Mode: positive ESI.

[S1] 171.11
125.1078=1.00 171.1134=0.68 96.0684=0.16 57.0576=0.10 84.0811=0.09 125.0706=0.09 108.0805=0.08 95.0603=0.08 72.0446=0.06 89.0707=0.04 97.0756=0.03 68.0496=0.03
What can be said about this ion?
Small ions: 125.0706 C6H9N2O+, 95.0603 C5H7N2+. Eluted at 542 s.

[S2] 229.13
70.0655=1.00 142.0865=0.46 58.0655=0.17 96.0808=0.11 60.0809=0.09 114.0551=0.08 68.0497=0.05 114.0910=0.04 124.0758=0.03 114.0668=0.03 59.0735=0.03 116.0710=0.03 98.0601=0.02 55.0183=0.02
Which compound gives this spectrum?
Small ions: 142.0865 C7H12NO2+, 114.0551 C5H8NO2+, 96.0808 C6H10N+, 70.0655 C4H8N+, 68.0497 C4H6N+, 60.0809 C3H10N+, 58.0655 C3H8N+. Often a marker: 70.0655 (proline immonium); isomers are possible. Eluted at 529 s.

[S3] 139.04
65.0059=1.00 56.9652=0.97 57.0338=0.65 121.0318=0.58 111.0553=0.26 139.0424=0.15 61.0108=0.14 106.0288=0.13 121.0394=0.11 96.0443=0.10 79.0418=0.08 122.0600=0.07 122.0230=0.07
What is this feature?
Small ions: 57.0338 C3H5O+. Eluted at 525 s.

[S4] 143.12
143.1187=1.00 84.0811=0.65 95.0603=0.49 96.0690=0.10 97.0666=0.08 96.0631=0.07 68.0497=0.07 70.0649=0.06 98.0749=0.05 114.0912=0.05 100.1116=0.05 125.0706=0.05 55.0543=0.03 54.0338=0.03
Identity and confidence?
Small ions: 84.0811 C5H10N+, 68.0497 C4H6N+. Often a marker: 84.0811 (lysine or pipecolate immonium); isomers are possible. Eluted at 527 s.

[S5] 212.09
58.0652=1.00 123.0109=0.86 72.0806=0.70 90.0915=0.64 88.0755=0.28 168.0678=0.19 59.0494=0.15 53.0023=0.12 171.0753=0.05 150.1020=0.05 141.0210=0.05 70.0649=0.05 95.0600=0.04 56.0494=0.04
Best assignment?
Small ions: 90.0915 C4H12NO+, 88.0755 C4H10NO+, 72.0806 C4H10N+, 59.0494 C3H7O+, 58.0652 C3H8N+. Eluted at 528 s.

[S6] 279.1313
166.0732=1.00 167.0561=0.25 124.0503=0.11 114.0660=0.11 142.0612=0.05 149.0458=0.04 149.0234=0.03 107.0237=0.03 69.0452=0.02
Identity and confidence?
Small ions: 114.0660 C4H8N3O+. Eluted at 540 s.

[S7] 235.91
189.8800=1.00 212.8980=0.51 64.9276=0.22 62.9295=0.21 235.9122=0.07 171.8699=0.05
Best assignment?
Reads as inorganic or metal-containing ion. Eluted at 537 s.

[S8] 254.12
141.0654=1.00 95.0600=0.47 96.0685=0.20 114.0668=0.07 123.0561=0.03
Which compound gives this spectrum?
Small ions: 141.0654 C6H9N2O2+. Eluted at 529 s.

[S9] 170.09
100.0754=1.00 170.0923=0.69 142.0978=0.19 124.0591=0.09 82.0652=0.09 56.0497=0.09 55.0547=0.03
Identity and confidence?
Small ions: 100.0754 C5H10NO+, 56.0497 C3H6N+. Eluted at 542 s.

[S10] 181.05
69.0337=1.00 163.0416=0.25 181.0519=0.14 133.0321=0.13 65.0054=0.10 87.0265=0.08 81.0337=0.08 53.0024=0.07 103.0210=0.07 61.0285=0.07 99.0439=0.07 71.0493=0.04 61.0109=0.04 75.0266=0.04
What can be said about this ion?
Small ions: 99.0439 C5H7O2+, 81.0337 C5H5O+, 69.0337 C4H5O+, 61.0285 C2H5O2+. Eluted at 537 s.

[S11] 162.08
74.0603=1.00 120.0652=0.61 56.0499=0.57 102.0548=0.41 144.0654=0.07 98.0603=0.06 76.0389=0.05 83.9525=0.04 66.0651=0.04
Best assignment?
Small ions: 56.0499 C3H6N+. Eluted at 541 s.

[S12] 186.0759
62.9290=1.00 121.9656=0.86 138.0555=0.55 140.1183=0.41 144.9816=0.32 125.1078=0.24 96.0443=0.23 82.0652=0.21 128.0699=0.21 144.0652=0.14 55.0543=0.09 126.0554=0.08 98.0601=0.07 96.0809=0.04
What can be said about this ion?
Small ions: 144.0652 C6H10NO3+, 126.0554 C6H8NO2+, 98.0601 C5H8NO+, 96.0443 C5H6NO+, 82.0652 C5H8N+, 55.0543 C4H7+. Eluted at 529 s.

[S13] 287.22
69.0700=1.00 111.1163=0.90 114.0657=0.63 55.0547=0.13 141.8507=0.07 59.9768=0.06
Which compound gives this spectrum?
Small ions: 69.0700 C5H9+, 55.0547 C4H7+. Eluted at 525 s.

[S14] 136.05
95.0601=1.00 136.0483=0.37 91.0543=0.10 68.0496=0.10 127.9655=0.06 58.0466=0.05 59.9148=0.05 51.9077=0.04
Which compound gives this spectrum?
Small ions: 91.0543 C7H7+, 68.0496 C4H6N+. Eluted at 528 s.

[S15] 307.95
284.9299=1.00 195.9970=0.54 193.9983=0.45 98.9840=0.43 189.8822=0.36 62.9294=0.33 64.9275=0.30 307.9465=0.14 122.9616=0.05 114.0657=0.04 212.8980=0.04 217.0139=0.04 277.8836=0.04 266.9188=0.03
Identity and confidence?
Reads as inorganic or metal-containing ion. Eluted at 527 s.

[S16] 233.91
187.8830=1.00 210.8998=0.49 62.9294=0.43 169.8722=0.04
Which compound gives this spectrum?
Reads as inorganic or metal-containing ion. Eluted at 537 s.

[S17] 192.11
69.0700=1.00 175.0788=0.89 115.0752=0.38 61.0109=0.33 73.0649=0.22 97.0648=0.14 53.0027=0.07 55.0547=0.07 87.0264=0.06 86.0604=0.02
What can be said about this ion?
Small ions: 115.0752 C6H11O2+, 97.0648 C6H9O+, 73.0649 C4H9O+, 69.0700 C5H9+, 55.0547 C4H7+. Eluted at 526 s.

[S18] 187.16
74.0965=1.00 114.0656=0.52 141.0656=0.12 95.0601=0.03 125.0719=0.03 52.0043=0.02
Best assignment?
No annotation. Eluted at 535 s.

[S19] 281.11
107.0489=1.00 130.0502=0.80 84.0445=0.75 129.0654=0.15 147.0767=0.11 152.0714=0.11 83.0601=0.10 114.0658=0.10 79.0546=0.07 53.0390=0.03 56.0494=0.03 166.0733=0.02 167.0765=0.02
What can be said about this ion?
Small ions: 147.0767 C5H11N2O3+, 130.0502 C5H8NO3+, 129.0654 C5H9N2O2+, 114.0658 C4H8N3O+, 107.0489 C7H7O+, 84.0445 C4H6NO+, 83.0601 C4H7N2+, 79.0546 C6H7+. Often a marker: 84.0445 (glutamate or glutamine fragment); isomers are possible. Eluted at 538 s.

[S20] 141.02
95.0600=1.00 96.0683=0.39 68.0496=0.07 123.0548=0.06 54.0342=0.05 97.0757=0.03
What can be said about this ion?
Not annotated. Eluted at 530 s.

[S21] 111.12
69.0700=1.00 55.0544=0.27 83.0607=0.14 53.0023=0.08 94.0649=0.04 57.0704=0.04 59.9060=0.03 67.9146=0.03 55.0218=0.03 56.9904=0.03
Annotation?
Unassigned. Eluted at 526 s.

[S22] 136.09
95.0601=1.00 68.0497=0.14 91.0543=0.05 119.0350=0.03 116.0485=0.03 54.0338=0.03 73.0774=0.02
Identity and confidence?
No annotation. Eluted at 526 s.

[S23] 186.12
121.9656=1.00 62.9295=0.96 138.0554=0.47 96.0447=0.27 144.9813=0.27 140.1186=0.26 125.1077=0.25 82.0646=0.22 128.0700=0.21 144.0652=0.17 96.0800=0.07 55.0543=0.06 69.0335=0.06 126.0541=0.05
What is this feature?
Small ions: 125.1077 C7H13N2+. Eluted at 528 s.

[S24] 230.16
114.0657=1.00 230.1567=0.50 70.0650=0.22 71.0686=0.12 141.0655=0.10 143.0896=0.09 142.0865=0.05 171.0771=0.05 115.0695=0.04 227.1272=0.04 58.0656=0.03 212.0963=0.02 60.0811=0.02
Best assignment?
Small ions: 141.0655 C6H9N2O2+. Eluted at 527 s.

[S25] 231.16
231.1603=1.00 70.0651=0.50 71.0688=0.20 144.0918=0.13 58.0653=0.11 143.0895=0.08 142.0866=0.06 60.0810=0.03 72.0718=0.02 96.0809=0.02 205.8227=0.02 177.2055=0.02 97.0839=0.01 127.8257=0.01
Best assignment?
Small ions: 70.0651 C4H8N+, 60.0810 C3H10N+, 58.0653 C3H8N+. Often a marker: 70.0651 (proline immonium); isomers are possible. Eluted at 532 s.

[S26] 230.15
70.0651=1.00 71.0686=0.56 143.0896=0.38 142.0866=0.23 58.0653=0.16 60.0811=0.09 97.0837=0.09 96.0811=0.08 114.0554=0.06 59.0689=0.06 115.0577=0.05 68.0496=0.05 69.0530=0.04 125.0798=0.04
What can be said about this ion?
Small ions: 142.0866 C7H12NO2+, 114.0554 C5H8NO2+, 96.0811 C6H10N+, 70.0651 C4H8N+, 60.0811 C3H10N+, 58.0653 C3H8N+. Often a marker: 70.0651 (proline immonium); isomers are possible. Eluted at 530 s.

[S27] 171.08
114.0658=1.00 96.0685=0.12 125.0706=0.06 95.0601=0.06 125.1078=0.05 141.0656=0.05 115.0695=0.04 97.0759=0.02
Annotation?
Unassigned. Eluted at 531 s.

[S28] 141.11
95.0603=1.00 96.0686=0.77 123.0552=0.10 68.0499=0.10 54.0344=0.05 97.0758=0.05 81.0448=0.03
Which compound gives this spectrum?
Unassigned. Eluted at 539 s.

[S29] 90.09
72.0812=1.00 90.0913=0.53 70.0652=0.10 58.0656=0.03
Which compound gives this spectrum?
Small ions: 72.0812 C4H10N+. Eluted at 539 s.

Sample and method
Species: Homo sapiens
Mass spectrometer: Q Exactive
Study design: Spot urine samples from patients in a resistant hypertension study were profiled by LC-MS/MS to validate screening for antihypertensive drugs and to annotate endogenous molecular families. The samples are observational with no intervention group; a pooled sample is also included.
Method: pHILIC, Q Exactive, positive mode MS/MS
Clinical group: resistant hypertension patients
Smoking: NonSmoker
Extract: chloroform/methanol/water (1:3:1)
Material: urine
Study: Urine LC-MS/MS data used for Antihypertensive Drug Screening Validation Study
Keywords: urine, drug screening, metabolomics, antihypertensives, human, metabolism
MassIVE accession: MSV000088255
